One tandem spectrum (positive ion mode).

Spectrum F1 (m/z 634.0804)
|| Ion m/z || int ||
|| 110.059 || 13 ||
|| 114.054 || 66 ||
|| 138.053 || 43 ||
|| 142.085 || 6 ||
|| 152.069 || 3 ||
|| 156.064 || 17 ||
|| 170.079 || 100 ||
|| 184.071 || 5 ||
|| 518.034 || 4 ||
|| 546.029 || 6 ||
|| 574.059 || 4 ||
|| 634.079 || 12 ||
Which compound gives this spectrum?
Not annotated. Retention 1186 s.

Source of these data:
Sample origin: Homo sapiens
Instrument: LTQ Orbitrap Velos
Time: 7 h
Material: cultured lung cells, lipid extract
Method: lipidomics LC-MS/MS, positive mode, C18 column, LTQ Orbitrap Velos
Strain: Calu-3
Treatment: pandemic H1N1 influenza virus (Cal04)
Extract: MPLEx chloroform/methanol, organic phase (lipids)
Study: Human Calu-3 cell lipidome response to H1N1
